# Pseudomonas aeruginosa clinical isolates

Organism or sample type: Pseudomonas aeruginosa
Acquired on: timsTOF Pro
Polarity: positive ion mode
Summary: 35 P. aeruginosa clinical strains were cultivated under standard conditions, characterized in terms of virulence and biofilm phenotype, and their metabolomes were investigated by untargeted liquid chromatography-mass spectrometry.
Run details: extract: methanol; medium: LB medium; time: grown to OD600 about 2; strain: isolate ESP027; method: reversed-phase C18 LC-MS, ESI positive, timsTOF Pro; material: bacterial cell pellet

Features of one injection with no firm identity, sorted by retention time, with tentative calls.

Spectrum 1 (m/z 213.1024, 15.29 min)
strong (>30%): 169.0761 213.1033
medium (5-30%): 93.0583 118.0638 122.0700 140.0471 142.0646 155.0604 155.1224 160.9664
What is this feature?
Peaks explained: 169.0761 C11H9N2+, 155.0604 C10H7N2+, 142.0646 C10H8N+. [M+H]+ of C13H12N2O; a weak lead is Harmine, COc1ccc2c(c1)[nH]c1c(C)nccc12 or something close to it.

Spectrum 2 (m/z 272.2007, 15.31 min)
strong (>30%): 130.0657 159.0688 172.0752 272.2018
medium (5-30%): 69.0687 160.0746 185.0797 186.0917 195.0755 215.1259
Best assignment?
Peaks explained: 186.0917 C12H12NO+, 172.0752 C11H10NO+, 130.0657 C9H8N+. [M+H]+ of C18H25NO, probably 2-Nonylquinolin-4(1h)-One, CCCCCCCCCc1cc(=O)c2ccccc2[nH]1. Likely class: Quinolines and derivatives. Confidence 0.72.
Ranked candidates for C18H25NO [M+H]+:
2-Nonylquinolin-4(1h)-One, CCCCCCCCCc1cc(=O)c2ccccc2[nH]1: 0.72
none of these: 0.28

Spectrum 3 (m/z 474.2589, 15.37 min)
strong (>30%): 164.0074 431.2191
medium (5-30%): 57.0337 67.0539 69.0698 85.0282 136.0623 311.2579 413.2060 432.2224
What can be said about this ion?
Main product ions: 431.2191 C19H37NaO7P+, 413.2060 C19H35NaO6P+, 311.2579 C19H35O3+, 69.0698 C5H9+, 67.0539 C5H7+, 57.0337 C3H5O+. Likely the lipid LPE 16:1 (C21H42NO7P, [M+Na]+). Confidence 0.75.

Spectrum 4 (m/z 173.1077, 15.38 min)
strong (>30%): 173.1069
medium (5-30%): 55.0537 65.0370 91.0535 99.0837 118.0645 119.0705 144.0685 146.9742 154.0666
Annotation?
Fragments: 118.0645 C8H8N+, 91.0535 C7H7+, 55.0537 C4H7+. Ion formula probably C11H13N2+. Confidence 0.79.

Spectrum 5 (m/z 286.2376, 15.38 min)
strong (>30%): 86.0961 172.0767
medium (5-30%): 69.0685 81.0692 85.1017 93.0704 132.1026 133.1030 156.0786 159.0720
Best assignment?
C16H32NO3+; most likely C16H31NO3 as [M+H]+. No structure assigned. Likely class: Carboxylic acids and derivatives. This scan alone may not settle the call. Confidence 0.91.
Ranked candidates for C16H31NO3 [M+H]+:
Leu-C10:0, CCCCCCCCCC(=O)NC(CC(C)C)C(=O)O: 0.33
2-(decanoylamino)hexanoic acid, CCCCCCCCCC(=O)NC(CCCC)C(=O)O: 0.06
none of these: 0.61

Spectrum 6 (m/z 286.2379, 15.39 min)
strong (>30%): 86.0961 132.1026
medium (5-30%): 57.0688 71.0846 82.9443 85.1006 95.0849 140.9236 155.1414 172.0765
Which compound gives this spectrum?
[M+H]+ of C16H31NO3; a weak lead is 2-(decanoylamino)hexanoic acid, CCCCCCCCCC(=O)NC(CCCC)C(=O)O or something close to it. Likely class: Carboxylic acids and derivatives. This scan alone may not settle the call. Confidence 0.50.
Ranked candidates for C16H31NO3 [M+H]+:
Leu-C10:0, CCCCCCCCCC(=O)NC(CC(C)C)C(=O)O: 0.30
2-(decanoylamino)hexanoic acid, CCCCCCCCCC(=O)NC(CCCC)C(=O)O: 0.03
none of these: 0.67

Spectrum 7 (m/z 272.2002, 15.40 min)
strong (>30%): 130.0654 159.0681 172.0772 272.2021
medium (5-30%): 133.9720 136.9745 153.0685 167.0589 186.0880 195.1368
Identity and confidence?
Ion formula C18H26NO+; adduct and structure open. This scan alone may not settle the call.

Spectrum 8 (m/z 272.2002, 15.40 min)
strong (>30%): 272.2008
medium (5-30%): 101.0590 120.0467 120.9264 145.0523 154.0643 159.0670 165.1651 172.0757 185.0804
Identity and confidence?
Ion formula C18H26NO+; adduct and structure open. This scan alone may not settle the call.

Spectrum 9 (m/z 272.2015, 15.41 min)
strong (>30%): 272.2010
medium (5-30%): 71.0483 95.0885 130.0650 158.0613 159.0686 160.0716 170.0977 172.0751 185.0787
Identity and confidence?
Ion formula C18H26NO+; adduct and structure open. This scan alone may not settle the call.

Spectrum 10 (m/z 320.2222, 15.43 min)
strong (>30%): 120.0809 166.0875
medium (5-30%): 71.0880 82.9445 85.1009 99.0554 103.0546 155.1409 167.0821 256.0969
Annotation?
[M+H]+ of C19H29NO3; best candidate, uncertain: Phe-C10:0, CCCCCCCCCC(=O)NC(Cc1ccccc1)C(=O)O. Likely class: Carboxylic acids and derivatives. This scan alone may not settle the call. Confidence 0.54.
Ranked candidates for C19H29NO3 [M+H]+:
Phe-C10:0, CCCCCCCCCC(=O)NC(Cc1ccccc1)C(=O)O: 0.54
none of these: 0.46

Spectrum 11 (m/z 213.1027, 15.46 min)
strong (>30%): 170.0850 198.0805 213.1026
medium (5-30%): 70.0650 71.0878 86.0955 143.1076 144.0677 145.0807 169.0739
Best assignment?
Ion formula C13H13N2O+; adduct and structure open. This scan alone may not settle the call.

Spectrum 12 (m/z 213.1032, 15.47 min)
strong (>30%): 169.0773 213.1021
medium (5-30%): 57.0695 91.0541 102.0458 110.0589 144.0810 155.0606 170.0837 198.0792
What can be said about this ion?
Ion formula probably C13H13N2O+. This scan alone may not settle the call. Confidence 0.84.

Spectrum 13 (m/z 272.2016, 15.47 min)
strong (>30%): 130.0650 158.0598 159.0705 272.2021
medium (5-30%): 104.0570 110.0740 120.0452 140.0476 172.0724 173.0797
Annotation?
Main product ions: 158.0598 C10H8NO+, 130.0650 C9H8N+, 120.0452 C7H6NO+. C18H26NO+; most likely C18H25NO as [M+H]+. No structure assigned.

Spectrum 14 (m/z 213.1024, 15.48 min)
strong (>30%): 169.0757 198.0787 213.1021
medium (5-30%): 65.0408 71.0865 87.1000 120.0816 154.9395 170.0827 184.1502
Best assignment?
Main product ions: 169.0757 C11H9N2+, 120.0816 C8H10N+. C13H13N2O+; most likely C13H12N2O as [M+H]+. No structure assigned.

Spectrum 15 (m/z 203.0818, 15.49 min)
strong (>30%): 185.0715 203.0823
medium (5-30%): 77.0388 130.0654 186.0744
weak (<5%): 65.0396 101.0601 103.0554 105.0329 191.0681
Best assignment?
Precursor loses H2O to 185.0715. [M+H]+ of C11H10N2O2; best candidate, uncertain: Vasicinone, O=c1c2ccccc2nc2n1CCC2O. Likely class: Diazanaphthalenes. Confidence 0.65.
Ranked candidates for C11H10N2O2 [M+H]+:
Vasicinone, O=c1c2ccccc2nc2n1CCC2O: 0.65
none of these: 0.35

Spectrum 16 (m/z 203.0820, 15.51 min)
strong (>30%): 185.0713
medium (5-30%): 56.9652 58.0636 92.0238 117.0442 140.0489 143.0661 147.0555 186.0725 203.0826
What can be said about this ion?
Precursor loses H2O to 185.0713. Main product ions: 185.0713 C11H9N2O+, 147.0555 C8H7N2O+, 140.0489 C10H6N+, 117.0442 C7H5N2+. [M+H]+ of C11H10N2O2; best candidate, uncertain: Vasicinone, O=c1c2ccccc2nc2n1CCC2O. Confidence 0.58.
Ranked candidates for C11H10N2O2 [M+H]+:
Vasicinone, O=c1c2ccccc2nc2n1CCC2O: 0.58
none of these: 0.42

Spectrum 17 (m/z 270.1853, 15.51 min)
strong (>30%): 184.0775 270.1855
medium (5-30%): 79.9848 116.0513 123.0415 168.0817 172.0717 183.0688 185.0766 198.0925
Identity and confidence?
Ion formula probably C18H24NO+.

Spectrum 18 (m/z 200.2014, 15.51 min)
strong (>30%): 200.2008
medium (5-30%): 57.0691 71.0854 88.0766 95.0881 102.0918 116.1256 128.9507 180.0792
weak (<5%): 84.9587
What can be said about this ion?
Fragment formulas: 88.0766 C4H10NO+, 71.0854 C5H11+. C12H26NO+; most likely C12H25NO as [M+H]+. No structure assigned.

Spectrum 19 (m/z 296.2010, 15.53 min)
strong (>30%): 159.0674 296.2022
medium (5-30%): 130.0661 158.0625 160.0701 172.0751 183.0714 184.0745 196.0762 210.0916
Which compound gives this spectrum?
Peaks explained: 210.0916 C14H12NO+, 196.0762 C13H10NO+, 172.0751 C11H10NO+, 130.0661 C9H8N+. Ion formula probably C20H26NO+. Likely class: Quinolines and derivatives. Confidence 0.81.

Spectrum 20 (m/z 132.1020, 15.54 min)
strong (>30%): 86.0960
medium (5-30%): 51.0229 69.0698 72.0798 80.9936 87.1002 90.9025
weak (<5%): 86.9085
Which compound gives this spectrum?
Precursor loses CH2O2 to 86.0960, C2H4O2 to 72.0798. Assigned ions: 86.0960 C5H12N+, 69.0698 C5H9+, 51.0229 C4H3+. [M+H]+ of C6H13NO2; a weak lead is Leucine, CC(C)CC(N)C(=O)O or something close to it. Likely class: Carboxylic acids and derivatives. Confidence 0.53.
Ranked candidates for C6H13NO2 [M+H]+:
Leucine, CC(C)CC(N)C(=O)O: 0.26
Isoleucine, CCC(C)C(N)C(=O)O: 0.09
none of these: 0.65

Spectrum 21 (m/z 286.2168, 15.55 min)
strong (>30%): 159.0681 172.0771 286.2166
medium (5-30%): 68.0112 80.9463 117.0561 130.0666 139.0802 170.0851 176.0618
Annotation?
[M+H]+ of C19H27NO; a weak lead is 2-Decyl-1H-quinolin-4-one, CCCCCCCCCCc1cc(=O)c2ccccc2[nH]1 or something close to it.

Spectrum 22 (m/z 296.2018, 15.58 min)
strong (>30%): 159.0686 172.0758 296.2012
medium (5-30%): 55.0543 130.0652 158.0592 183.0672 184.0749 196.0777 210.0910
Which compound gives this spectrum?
Small ions: 130.0652 C9H8N+, 55.0543 C4H7+.

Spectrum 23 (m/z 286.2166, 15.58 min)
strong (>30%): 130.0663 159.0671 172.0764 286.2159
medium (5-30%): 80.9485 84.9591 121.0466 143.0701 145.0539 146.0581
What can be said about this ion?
Ion formula C19H28NO+; adduct and structure open. This scan alone may not settle the call.

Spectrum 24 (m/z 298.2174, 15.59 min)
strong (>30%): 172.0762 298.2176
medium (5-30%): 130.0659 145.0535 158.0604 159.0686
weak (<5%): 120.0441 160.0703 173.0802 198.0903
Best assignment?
Assigned ions: 172.0762 C11H10NO+, 158.0604 C10H8NO+, 130.0659 C9H8N+, 120.0441 C7H6NO+. [M+H]+ of C20H27NO; a weak lead is CCCCCCCCC=CCc1cc(=O)c2ccccc2[nH]1 or something close to it. Confidence 0.51.
Ranked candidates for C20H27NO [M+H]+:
CCCCCCCCC=CCc1cc(=O)c2ccccc2[nH]1: 0.51
2-[(E)-dec-1-enyl]-1-methylquinolin-4-one, CCCCCCCCC=Cc1cc(=O)c2ccccc2n1C: 0.06
2-octyl-1-prop-1-enylquinolin-4-one, CC=Cn1c(CCCCCCCC)cc(=O)c2ccccc21: 0.04
none of these: 0.39

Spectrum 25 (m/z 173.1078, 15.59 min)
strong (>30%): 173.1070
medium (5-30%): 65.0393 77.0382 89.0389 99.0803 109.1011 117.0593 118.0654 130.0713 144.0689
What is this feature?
Peaks explained: 118.0654 C8H8N+, 89.0389 C7H5+, 77.0382 C6H5+. Ion formula probably C11H13N2+.

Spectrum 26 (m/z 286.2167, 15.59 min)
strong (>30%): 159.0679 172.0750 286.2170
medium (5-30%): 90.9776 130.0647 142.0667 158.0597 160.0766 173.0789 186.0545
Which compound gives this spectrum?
C19H28NO+; most likely C19H27NO as [M+H]+. No structure assigned. Likely class: Quinolines and derivatives. This scan alone may not settle the call. Confidence 0.87.
Ranked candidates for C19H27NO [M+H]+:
2-Decyl-1H-quinolin-4-one, CCCCCCCCCCc1cc(=O)c2ccccc2[nH]1: 0.44
none of these: 0.56

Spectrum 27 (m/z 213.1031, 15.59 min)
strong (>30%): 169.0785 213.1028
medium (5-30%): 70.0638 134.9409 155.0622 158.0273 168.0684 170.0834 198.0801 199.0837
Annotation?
Ion formula probably C13H13N2O+.

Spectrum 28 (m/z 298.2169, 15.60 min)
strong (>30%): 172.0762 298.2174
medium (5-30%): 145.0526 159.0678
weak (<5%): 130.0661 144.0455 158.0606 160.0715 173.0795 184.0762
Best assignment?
Main product ions: 172.0762 C11H10NO+, 158.0606 C10H8NO+, 130.0661 C9H8N+. [M+H]+ of C20H27NO; a weak lead is CCCCCCCCC=CCc1cc(=O)c2ccccc2[nH]1 or something close to it. Likely class: Quinolines and derivatives. Confidence 0.52.
Ranked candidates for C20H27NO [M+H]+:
CCCCCCCCC=CCc1cc(=O)c2ccccc2[nH]1: 0.52
2-[(E)-dec-1-enyl]-1-methylquinolin-4-one, CCCCCCCCC=Cc1cc(=O)c2ccccc2n1C: 0.06
2-octyl-1-prop-1-enylquinolin-4-one, CC=Cn1c(CCCCCCCC)cc(=O)c2ccccc21: 0.04
none of these: 0.38

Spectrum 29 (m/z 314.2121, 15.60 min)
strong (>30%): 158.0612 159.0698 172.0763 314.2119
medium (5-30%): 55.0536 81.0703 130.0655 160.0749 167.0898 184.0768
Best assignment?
Peaks explained: 172.0763 C11H10NO+, 158.0612 C10H8NO+, 130.0655 C9H8N+. C20H28NO2+; most likely C20H27NO2 as [M+H]+. No structure assigned.

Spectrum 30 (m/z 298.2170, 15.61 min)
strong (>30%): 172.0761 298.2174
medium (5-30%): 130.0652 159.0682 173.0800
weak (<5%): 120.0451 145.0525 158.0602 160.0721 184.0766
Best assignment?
Fragment formulas: 172.0761 C11H10NO+, 158.0602 C10H8NO+, 130.0652 C9H8N+. [M+H]+ of C20H27NO; a weak lead is CCCCCCCCC=CCc1cc(=O)c2ccccc2[nH]1 or something close to it. Likely class: Quinolines and derivatives. Confidence 0.51.
Ranked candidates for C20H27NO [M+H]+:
CCCCCCCCC=CCc1cc(=O)c2ccccc2[nH]1: 0.51
2-[(E)-dec-1-enyl]-1-methylquinolin-4-one, CCCCCCCCC=Cc1cc(=O)c2ccccc2n1C: 0.06
2-octyl-1-prop-1-enylquinolin-4-one, CC=Cn1c(CCCCCCCC)cc(=O)c2ccccc21: 0.04
none of these: 0.39

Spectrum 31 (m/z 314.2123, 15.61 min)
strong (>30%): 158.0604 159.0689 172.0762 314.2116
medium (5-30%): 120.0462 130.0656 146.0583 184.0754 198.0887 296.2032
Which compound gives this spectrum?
Precursor loses H2O to 296.2032. Small ions: 130.0656 C9H8N+.

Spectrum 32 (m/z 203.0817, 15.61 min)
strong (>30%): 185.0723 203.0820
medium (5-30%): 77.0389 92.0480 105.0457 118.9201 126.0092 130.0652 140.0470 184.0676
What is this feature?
Precursor loses H2O to 185.0723. Ion formula C11H11N2O2+; adduct and structure open. This scan alone may not settle the call.

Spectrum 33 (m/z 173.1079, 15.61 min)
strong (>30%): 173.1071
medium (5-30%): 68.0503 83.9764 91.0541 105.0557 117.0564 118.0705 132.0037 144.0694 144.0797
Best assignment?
Peaks explained: 91.0541 C7H7+, 68.0503 C4H6N+. Ion formula probably C11H13N2+.

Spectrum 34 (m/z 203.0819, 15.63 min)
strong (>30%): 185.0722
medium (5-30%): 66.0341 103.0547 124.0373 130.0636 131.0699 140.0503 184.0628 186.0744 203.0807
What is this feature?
Precursor loses H2O to 185.0722. Ion formula C11H11N2O2+; adduct and structure open. This scan alone may not settle the call.
